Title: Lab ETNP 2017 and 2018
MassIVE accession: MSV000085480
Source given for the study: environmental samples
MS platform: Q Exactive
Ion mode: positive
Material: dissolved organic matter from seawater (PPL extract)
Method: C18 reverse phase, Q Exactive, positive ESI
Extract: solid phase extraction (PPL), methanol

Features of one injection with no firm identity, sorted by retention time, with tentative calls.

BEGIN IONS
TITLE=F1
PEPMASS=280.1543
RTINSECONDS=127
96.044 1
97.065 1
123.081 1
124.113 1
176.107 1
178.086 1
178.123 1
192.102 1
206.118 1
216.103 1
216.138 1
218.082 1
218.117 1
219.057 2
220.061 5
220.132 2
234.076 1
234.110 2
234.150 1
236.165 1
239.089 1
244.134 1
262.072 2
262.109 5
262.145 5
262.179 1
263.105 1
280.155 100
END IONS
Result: Losses from the precursor: H2O to 262.145, 2 H2O to 244.134, CO2 to 236.165, CH2O2 to 234.150. Fragment formulas: 234.150 C14H20NO2+, 218.117 C13H16NO2+, 206.118 C12H16NO2+, 192.102 C11H14NO2+, 178.123 C11H16NO+, 178.086 C10H12NO2+. The ion is C15H22NO4+.

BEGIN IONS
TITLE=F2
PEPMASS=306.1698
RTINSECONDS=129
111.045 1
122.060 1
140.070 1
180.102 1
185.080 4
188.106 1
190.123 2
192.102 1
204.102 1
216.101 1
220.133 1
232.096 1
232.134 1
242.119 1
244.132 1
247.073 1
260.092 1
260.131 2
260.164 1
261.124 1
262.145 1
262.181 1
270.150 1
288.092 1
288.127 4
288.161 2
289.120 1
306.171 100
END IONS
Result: Losses from the precursor: 2 H2O to 270.150, CO2 to 262.181, CH2O2 to 260.164. Main product ions: 232.096 C13H14NO3+, 204.102 C12H14NO2+, 190.123 C12H16NO+, 185.080 C9H13O4+. The ion is C17H24NO4+.

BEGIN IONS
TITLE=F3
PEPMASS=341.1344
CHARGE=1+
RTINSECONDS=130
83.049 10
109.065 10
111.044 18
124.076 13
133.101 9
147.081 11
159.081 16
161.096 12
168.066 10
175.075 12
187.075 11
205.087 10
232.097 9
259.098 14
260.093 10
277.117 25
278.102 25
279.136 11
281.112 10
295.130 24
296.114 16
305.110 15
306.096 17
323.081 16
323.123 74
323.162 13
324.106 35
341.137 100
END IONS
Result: Losses from the precursor: H2O to 323.123, CH3NO to 296.114, C2H4O2 to 281.112. Fragments with one fitting formula: 168.066 C8H10NO3+, 124.076 C7H10NO+, 111.044 C6H7O2+, 109.065 C7H9O+, 83.049 C5H7O+. No formula scored well. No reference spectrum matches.

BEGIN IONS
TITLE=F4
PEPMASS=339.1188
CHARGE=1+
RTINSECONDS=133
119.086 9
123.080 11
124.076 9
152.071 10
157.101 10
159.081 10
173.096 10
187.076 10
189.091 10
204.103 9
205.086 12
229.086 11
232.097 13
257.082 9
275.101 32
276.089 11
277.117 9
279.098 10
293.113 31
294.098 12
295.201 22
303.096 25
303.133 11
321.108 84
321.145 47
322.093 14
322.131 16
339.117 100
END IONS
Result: Losses from the precursor: NH3 to 322.093, H2O to 321.108, CH3NO to 294.098, CH2O2 to 293.113. Fragment formulas: 321.108 C15H17N2O6+, 293.113 C14H17N2O5+, 232.097 C13H14NO3+. Best ion formula, uncertain: C15H19N2O7+. (p = 0.53)

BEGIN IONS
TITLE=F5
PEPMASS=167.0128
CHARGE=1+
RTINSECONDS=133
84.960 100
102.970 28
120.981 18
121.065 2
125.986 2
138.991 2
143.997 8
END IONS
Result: Reads as inorganic or metal-containing ion. (p = 0.80)

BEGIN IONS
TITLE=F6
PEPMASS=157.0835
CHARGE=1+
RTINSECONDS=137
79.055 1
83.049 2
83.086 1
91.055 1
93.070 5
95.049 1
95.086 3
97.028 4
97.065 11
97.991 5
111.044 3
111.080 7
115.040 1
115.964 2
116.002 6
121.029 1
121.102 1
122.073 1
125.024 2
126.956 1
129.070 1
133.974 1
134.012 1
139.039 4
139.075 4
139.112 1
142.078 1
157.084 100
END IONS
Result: The ion is C6H14NaO3+. This ion alone may not settle the call.

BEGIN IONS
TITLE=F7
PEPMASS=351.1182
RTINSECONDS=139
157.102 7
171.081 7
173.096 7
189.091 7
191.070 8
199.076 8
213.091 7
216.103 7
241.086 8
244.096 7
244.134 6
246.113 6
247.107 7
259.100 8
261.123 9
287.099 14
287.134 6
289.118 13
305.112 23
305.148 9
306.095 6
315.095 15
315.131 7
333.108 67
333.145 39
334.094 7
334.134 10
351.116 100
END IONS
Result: Losses from the precursor: H2O to 333.108, CH2O2 to 305.112. Best ion formula, uncertain: C16H19N2O7+. This ion alone may not settle the call. (p = 0.78)

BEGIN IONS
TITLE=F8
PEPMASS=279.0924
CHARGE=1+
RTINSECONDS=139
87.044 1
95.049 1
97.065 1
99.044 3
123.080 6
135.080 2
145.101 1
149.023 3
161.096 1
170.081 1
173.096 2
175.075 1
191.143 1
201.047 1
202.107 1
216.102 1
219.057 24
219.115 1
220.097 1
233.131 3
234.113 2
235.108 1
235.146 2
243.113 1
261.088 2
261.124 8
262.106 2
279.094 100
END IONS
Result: Best ion formula, uncertain: C18H16OP+.
